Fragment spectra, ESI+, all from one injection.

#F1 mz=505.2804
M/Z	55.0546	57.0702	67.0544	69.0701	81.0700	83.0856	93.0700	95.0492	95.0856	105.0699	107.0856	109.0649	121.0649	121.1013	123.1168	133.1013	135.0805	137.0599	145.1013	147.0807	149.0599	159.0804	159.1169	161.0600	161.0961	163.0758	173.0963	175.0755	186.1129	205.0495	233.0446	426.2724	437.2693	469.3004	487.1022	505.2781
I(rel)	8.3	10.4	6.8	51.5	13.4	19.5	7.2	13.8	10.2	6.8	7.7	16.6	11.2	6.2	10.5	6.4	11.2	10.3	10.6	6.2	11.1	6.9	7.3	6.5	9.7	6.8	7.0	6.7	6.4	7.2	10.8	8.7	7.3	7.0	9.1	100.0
ion	C4H7+	C4H9+	C5H7+	C5H9+	C6H9+	C6H11+	C7H9+	C6H7O+	C7H11+	C8H9+	C8H11+	C7H9O+	C8H9O+	C9H13+	C9H15+	C10H13+	C9H11O+	C8H9O2+	C11H13+	C10H11O+	C9H9O2+	C11H11O+	C12H15+	C10H9O2+	C11H13O+	C10H11O2+	C12H13O+	C11H11O2+	-	C11H9O4+	C12H9O5+	-	-	-	-	precursor
Result: Ion formula probably C28H41O8+. Confidence 0.63. RT = 332 s

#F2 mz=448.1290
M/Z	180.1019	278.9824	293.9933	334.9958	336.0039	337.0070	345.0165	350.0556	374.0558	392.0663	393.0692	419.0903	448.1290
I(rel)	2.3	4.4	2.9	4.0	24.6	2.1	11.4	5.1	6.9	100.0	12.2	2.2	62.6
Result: Likely metal adduct ion. Confidence 0.50. RT = 333 s

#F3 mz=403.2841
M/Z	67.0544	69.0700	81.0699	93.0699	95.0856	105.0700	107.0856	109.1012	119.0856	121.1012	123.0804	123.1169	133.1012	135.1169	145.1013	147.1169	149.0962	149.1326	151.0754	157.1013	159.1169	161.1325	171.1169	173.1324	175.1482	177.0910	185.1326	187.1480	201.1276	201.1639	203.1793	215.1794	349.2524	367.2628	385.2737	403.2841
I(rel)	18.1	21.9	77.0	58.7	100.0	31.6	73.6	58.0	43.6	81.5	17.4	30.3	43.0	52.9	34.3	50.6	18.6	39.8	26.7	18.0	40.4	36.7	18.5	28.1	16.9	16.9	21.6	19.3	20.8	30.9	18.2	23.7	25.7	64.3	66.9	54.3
ion	C5H7+	C5H9+	C6H9+	C7H9+	C7H11+	C8H9+	C8H11+	C8H13+	C9H11+	C9H13+	C8H11O+	C9H15+	C10H13+	C10H15+	C11H13+	C11H15+	C10H13O+	C11H17+	C9H11O2+	C12H13+	C12H15+	C12H17+	C13H15+	C13H17+	C13H19+	C11H13O2+	C14H17+	C14H19+	C14H17O+	C15H21+	C15H23+	C16H23+ loss of C9H16O4	C25H33O+ loss of 3 H2O	C25H35O2+ loss of 2 H2O	C25H37O3+ loss of H2O	precursor
Result: Tentatively terpestacin, CC1=CCC2(C)C(=O)C(O)=C(C(C)CO)C2CC=C(C)C(O)CCC(C)=CCC1 (C25H38O4, [M+H]+). Confidence 0.51. RT = 333 s.
Chance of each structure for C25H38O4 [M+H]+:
- terpestacin, CC1=CCC2(C)C(=O)C(O)=C(C(C)CO)C2CC=C(C)C(O)CCC(C)=CCC1 (0.51)
- not listed (0.49)

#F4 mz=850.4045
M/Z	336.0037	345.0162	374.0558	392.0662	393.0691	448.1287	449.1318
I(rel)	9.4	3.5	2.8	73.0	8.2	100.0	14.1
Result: Ion formula probably C46H60NO14+. Another ion of the same compound would help confirm this. RT = 333 s

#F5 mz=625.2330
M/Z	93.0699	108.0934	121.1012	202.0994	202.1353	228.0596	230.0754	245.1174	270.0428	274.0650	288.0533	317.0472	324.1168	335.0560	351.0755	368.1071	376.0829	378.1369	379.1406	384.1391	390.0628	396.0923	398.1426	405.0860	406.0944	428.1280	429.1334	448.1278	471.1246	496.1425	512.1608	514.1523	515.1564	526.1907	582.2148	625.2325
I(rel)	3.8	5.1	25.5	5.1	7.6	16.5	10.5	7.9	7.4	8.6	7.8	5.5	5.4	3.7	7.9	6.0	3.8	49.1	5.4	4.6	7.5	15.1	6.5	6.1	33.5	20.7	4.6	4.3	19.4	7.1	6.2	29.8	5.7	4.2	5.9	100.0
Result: Small ions: 121.1012 C9H13+, 93.0699 C7H9+. RT = 335 s

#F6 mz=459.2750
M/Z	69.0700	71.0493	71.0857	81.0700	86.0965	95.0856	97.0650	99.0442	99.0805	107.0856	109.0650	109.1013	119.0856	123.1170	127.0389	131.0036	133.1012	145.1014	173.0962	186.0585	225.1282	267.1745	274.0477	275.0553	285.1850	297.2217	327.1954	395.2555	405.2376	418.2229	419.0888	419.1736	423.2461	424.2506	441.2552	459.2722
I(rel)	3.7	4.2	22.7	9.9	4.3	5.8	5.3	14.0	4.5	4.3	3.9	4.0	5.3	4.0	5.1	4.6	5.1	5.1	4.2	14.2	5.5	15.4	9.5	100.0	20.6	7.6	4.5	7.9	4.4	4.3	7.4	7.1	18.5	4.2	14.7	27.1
ion	-	C4H7O+	C5H11+	C6H9+	-	C7H11+	C6H9O+	C5H7O2+	C6H11O+	C8H11+	-	-	C9H11+	C9H15+	C6H7O3+	-	C10H13+	C11H13+	C12H13O+	-	C16H17O+	C19H23O+ loss of C8H16O5	-	C14H11O6+ loss of C13H28	C19H25O2+ loss of C8H14O4	C21H29O+ loss of C6H10O5	C21H27O3+ loss of C6H12O3	-	-	-	-	-	-	-	-	precursor
Result: Ion formula probably C27H39O6+. This scan alone may not settle the call. Confidence 0.83. RT = 335 s

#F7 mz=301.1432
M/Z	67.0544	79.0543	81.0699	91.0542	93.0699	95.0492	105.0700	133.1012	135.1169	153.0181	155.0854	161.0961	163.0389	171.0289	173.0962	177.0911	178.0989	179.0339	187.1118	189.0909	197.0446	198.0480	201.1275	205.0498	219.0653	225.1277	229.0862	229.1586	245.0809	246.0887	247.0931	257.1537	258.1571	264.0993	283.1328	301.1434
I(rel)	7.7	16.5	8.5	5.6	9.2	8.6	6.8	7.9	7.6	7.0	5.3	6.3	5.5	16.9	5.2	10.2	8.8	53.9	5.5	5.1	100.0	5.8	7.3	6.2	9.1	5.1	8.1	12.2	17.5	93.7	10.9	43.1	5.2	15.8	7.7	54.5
ion	C5H7+	C6H7+	C6H9+	C7H7+	C7H9+	C6H7O+	C8H9+ loss of C10H12O4	C10H13+ loss of C8H8O4	C10H15+ loss of C8H6O4	C7H5O4+ loss of C11H16	C12H11+ loss of C6H10O4	C11H13O+ loss of C7H8O3	C9H7O3+ loss of C9H14O	-	C12H13O+ loss of C6H8O3	C11H13O2+ loss of C7H8O2	-	C9H7O4+ loss of C9H14	C13H15O+ loss of C5H6O3	C12H13O2+ loss of C6H8O2	-	-	C14H17O+ loss of C4H4O3	C11H9O4+ loss of C7H12	C12H11O4+ loss of C6H10	C16H17O+ loss of C2H4O3	C14H13O3+ loss of C4H8O	C16H21O+ loss of C2O3	C14H13O4+ loss of C4H8	C14H14O4+•	-	C17H21O2+ loss of CO2	-	-	C18H19O3+ loss of H2O	precursor
Result: Ion formula probably C18H21O4+. Confidence 0.78. RT = 337 s

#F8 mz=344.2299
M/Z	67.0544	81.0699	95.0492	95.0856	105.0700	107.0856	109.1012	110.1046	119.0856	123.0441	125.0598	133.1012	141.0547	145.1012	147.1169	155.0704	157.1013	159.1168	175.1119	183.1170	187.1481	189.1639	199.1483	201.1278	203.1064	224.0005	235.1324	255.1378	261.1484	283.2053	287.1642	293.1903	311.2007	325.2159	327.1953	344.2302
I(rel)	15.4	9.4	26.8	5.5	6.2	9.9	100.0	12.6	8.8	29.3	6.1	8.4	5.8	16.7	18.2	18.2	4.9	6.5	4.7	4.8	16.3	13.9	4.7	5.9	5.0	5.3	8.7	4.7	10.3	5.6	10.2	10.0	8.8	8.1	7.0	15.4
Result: Ion formula C22H31O3+; adduct and structure open. What was isolated is the M+1 isotope of that ion. Confidence 0.91. RT = 338 s

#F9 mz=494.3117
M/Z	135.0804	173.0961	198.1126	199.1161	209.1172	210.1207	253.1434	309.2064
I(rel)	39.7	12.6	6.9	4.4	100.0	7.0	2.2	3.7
ion	C9H11O+	C12H13O+	C10H16NO3+	-	C12H17O3+	-	-	-
Result: Likely CCCCOCCOCC(O)COc1ccc(C(C)(C)c2ccc(OCC(O)CO)cc2)cc1 (C27H40O7, [M+NH4]+). Confidence 0.78. RT = 339 s.
Chance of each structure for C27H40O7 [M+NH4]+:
- CCCCOCCOCC(O)COc1ccc(C(C)(C)c2ccc(OCC(O)CO)cc2)cc1 (0.78)
- not listed (0.22)

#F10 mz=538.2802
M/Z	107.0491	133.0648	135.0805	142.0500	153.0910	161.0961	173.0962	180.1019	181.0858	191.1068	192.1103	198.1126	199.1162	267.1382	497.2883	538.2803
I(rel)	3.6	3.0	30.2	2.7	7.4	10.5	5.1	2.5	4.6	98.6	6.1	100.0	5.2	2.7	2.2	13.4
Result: Tentative formulas, best first: C31H40NO7+ (87% of fragment height). Under C31H40NO7+: fragments: 198.1126 C10H16NO3+, 191.1068 C12H15O2+, 181.0858 C10H13O3+, 173.0962 C12H13O+, 161.0961 C11H13O+, 153.0910 C9H13O2+, 135.0805 C9H11O+. RT = 339 s

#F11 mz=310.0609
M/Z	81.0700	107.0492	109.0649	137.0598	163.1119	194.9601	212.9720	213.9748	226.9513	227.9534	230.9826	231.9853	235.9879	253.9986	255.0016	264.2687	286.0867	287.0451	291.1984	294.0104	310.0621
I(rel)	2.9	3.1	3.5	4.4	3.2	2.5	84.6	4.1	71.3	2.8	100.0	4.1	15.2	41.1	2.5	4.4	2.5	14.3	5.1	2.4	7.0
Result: Likely inorganic or metal-containing ion. Confidence 0.80. RT = 340 s

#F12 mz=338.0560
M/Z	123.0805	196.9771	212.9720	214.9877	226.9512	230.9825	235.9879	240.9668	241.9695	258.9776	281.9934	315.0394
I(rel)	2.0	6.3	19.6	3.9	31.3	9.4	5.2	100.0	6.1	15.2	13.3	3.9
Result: Likely inorganic or metal-containing ion. Confidence 0.80. RT = 340 s

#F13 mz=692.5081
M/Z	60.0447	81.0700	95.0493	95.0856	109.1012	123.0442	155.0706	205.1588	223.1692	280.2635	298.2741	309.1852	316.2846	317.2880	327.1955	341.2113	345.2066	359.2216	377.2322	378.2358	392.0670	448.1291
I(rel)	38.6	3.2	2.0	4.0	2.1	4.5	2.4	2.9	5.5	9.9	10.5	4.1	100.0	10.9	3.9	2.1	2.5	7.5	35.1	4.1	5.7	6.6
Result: Tentative formulas, best first: C40H70NO8+ (83% of fragment height). Small ions: 60.0447 C2H6NO+. RT = 341 s

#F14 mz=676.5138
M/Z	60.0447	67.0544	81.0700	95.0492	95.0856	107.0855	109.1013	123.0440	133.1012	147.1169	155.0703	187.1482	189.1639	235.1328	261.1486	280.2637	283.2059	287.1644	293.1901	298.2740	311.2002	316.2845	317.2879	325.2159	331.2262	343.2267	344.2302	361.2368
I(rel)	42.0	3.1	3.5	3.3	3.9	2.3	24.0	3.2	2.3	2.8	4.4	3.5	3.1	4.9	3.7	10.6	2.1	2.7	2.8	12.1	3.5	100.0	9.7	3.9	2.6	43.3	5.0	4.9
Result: Tentative formulas, best first: C40H70NO7+ (92% of fragment height). Top candidate: [M+H]+ of C40H69NO7. Under C40H70NO7+: assigned ions: 361.2368 C22H33O4+, 343.2267 C22H31O3+, 316.2845 C18H38NO3+, 298.2740 C18H36NO2+, 280.2637 C18H34NO+, 235.1328 C14H19O3+, 155.0703 C8H11O3+, 109.1013 C8H13+, 60.0447 C2H6NO+. RT = 341 s

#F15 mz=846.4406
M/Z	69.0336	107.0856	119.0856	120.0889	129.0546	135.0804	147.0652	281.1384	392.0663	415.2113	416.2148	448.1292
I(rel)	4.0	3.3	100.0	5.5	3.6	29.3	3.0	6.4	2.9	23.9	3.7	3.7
ion	-	-	C9H11+	-	-	C9H11O+	-	C15H21O5+	-	C24H31O6+	-	-
Result: [2M+NH4]+ of C24H30O6; a weak lead is Dimethyldibenzylidene sorbitol, Cc1ccc(C2OC3COC(c4ccc(C)c(C)c4)OC3C(C(O)CO)O2)cc1C or something close to it. Another ion of the same compound would help confirm this. Confidence 0.56. RT = 345 s

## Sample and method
Organism or sample type: Alternaria
Instrument: Q Exactive
Study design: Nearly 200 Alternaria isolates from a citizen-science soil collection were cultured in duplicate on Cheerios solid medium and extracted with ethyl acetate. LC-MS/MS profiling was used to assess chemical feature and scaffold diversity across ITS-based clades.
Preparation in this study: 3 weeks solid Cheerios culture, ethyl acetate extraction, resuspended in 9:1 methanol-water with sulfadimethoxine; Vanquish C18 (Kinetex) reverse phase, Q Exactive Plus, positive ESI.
Sample metadata: method: C18 reverse phase, positive ESI, Q Exactive; extract: ethyl acetate; material: fungal culture extract; time: 3 weeks
Data set: Chemical and Genetic Fungal Diversity
Accession: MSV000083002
